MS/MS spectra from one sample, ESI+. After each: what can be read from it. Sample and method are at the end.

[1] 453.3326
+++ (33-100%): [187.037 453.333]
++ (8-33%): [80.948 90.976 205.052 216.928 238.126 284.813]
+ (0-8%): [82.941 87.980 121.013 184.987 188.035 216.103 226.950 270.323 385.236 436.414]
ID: Tentative composition C28H46NaO3+. This scan alone may not settle the call. tR 9.1 min.

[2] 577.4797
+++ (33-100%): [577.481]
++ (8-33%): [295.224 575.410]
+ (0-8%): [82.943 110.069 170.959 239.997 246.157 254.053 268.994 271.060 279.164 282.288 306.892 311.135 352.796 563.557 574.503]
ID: Tentative composition C34H66NaO5+. This scan alone may not settle the call. tR 8.9 min.

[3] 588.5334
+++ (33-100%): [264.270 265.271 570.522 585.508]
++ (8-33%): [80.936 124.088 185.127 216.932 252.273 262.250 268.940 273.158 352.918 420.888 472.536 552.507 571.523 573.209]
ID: A weak lead: Cer 38:4;O2, C38H69NO3, [M+H]+. tR 9.4 min.

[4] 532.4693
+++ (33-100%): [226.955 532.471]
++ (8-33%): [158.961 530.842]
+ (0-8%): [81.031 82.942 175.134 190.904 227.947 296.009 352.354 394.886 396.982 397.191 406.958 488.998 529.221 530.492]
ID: Composition C32H63NNaO3+; not identified further. Another ion of the same compound would help confirm this. tR 9.2 min.

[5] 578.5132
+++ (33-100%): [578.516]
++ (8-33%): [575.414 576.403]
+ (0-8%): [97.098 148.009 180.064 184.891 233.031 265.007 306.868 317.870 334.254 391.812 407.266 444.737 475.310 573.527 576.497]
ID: Tentative composition C34H69NNaO4+. Another ion of the same compound would help confirm this. tR 9.1 min.

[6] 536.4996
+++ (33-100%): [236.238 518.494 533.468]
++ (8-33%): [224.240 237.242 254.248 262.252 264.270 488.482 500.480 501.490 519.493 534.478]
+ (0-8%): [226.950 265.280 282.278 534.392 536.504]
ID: Likely formula C34H65NO3 ([M+H]+, ion C34H66NO3+). This scan alone may not settle the call. Confidence 0.79. tR 9.2 min.
Peaks: 536.504 precursor; 518.494 C34H64NO2+ (H2O lost); 488.482 C33H62NO+ (CH4O2 lost); 282.278 C18H36NO+; 264.270 C18H34N+; 262.252 C18H32N+; 254.248 C16H32NO+; 236.238 C16H30N+; 224.240 C15H30N+

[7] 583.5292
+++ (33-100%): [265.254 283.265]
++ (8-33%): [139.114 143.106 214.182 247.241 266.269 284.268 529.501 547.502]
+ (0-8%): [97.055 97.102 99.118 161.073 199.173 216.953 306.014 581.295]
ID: Tentative composition C36H71O5+. Confidence 0.63. tR 9.4 min.
Chance of each structure for C36H70O5 [M+H]+: 12-(7-hydroxyoctadecanoyloxy)octadecanoic acid, CCCCCCCCCCCC(O)CCCCCC(=O)OC(CCCCCC)CCCCCCCCCCC(=O)O 0.06; 12-(12-hydroxyoctadecanoyloxy)octadecanoic acid, CCCCCCC(O)CCCCCCCCCCC(=O)OC(CCCCCC)CCCCCCCCCCC(=O)O 0.05; something else 0.89
Peaks: 529.501 C36H65O2+ (3 H2O lost); 283.265 C18H35O2+; 265.254 C18H33O+; 247.241 C18H31+; 143.106 C8H15O2+; 139.114 C9H15O+; 99.118 C7H15+; 97.102 C7H13+

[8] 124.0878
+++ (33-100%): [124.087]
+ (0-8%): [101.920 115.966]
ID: Tentative composition C6H10N3+. This scan alone may not settle the call. tR 9.1 min.

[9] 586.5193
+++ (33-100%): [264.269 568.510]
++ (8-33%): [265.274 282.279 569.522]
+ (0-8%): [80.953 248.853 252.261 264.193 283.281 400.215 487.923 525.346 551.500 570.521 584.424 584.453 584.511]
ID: Likely formula C38H67NO3 ([M+H]+, ion C38H68NO3+). This scan alone may not settle the call. Confidence 0.88. tR 9.2 min.
Peaks: 568.510 C38H66NO2+ (H2O lost); 282.279 C18H36NO+; 264.269 C18H34N+

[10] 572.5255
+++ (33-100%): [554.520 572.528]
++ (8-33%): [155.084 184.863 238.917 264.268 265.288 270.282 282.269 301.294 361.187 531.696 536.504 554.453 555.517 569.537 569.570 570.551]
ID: Tentative composition C34H70NO5+. tR 9.0 min.

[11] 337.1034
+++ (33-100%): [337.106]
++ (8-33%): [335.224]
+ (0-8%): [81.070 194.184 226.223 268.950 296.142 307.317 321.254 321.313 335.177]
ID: Tentative composition C18H18NaO5+. This scan alone may not settle the call. tR 8.9 min.

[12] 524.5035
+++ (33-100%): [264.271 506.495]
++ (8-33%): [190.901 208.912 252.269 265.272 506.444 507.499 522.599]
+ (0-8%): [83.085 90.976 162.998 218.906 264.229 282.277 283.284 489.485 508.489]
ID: A weak lead: Cer 33:1;O2, C33H65NO3, [M+H]+. Confidence 0.61. tR 9.4 min.
Peaks: 506.495 C33H64NO2+ (H2O lost); 264.271 C18H34N+; 252.269 C17H34N+

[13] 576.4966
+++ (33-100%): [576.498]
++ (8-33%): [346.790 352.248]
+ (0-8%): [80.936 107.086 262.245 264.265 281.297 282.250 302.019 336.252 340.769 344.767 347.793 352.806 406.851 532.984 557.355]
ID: Composition C34H67NNaO4+; not identified further. Another ion of the same compound would help confirm this. tR 9.1 min.

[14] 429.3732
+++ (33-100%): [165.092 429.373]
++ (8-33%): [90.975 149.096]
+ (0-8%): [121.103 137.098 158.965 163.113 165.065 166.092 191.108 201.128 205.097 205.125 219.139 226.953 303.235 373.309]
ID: Tentative composition C29H49O2+. Confidence 0.84. tR 9.1 min.
Chance of each structure for C29H48O2 [M+H]+: C=C(C)CCCC(C)CCCC(C)CCCC1(C)CCc2c(C)c(O)c(C)c(C)c2O1 0.30; Cc1c(C)c2c(c(C)c1O)CCC(C)(CCCC(C)CCCC(C)CCC1CC1C)O2 0.04; something else 0.66
Peaks: 429.373 precursor; 373.309 C25H41O2+ (C4H8 lost); 303.235 C20H31O2+; 219.139 C14H19O2+; 205.125 C13H17O2+; 201.128 C14H17O+; 191.108 C12H15O2+; 165.092 C10H13O2+; 163.113 C11H15O+; 149.096 C10H13O+; 137.098 C9H13O+; 121.103 C9H13+

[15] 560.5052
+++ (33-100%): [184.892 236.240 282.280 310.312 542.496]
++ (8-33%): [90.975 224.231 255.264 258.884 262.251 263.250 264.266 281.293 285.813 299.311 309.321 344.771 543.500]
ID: A weak lead: Cer 36:4;O2, C36H65NO3, [M+H]+. Confidence 0.58. tR 9.0 min.
Peaks: 542.496 C36H64NO2+ (H2O lost); 310.312 C20H40NO+; 282.280 C18H36NO+; 236.240 C16H30N+

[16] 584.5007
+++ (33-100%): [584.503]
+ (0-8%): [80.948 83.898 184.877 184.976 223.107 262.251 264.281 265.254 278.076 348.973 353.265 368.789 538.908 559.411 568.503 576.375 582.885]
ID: Composition C36H67NNaO3+; not identified further. Another ion of the same compound would help confirm this. tR 9.3 min.

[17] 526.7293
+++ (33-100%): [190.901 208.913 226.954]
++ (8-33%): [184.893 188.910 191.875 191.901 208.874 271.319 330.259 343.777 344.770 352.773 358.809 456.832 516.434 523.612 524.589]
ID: Likely inorganic or metal-containing ion. This scan alone may not settle the call. Confidence 0.76. tR 9.0 min.

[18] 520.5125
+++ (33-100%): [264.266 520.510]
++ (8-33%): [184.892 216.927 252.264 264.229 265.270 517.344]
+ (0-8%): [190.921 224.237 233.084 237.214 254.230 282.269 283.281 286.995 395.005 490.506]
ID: Composition C34H66NO2+; not identified further. tR 8.9 min.

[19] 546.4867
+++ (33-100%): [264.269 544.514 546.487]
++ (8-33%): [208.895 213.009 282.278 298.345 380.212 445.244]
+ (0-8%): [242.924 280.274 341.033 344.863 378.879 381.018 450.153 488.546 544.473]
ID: Composition C33H65NNaO3+; not identified further. Another ion of the same compound would help confirm this. tR 9.4 min.

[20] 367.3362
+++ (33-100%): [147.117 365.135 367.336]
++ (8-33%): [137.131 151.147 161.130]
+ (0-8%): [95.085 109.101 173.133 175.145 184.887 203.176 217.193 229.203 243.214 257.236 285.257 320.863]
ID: Composition C27H43+; not identified further. This scan alone may not settle the call. tR 9.0 min.

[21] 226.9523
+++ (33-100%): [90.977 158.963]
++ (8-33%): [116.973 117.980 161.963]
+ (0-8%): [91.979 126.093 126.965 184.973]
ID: Likely inorganic or metal-containing ion. Confidence 0.80. tR 9.0 min.

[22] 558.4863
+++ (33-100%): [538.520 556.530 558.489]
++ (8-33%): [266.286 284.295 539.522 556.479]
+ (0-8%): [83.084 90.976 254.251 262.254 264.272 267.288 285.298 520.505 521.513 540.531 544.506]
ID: Composition C34H65NNaO3+; not identified further. Another ion of the same compound would help confirm this. Some main peaks are unassigned, so the spectrum may be mixed. tR 9.3 min.

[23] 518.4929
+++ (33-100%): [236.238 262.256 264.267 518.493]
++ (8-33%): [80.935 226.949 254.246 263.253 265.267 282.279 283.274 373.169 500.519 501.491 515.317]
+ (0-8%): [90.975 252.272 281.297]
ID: Tentative composition C34H64NO2+. tR 9.3 min.

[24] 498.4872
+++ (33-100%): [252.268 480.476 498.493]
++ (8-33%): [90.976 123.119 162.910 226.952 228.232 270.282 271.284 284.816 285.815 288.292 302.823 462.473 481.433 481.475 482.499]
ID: Likely the lipid Cer 31:0;O2 (C31H63NO3, [M+H]+). Confidence 0.74. tR 9.0 min.
Peaks: 498.493 precursor; 480.476 C31H62NO2+ (H2O lost); 462.473 C31H60NO+ (2 H2O lost); 288.292 C17H38NO2+; 270.282 C17H36NO+; 252.268 C17H34N+; 228.232 C14H30NO+; 123.119 C9H15+

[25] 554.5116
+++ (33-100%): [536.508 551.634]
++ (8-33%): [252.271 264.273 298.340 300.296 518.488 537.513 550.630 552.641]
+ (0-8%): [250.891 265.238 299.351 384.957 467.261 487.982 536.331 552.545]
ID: Composition C34H68NO4+; not identified further. This scan alone may not settle the call. Some main peaks are unassigned, so the spectrum may be mixed. tR 9.4 min.

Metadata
Species: Homo sapiens
Acquired on: impact
Study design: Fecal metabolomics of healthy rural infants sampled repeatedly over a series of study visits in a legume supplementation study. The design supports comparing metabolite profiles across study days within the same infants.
Extract: ethanol-water (9:1)
Time: day 18
Method: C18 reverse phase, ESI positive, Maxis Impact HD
Clinical group: healthy
Material: feces
Project: Malawi Legume Study
Repository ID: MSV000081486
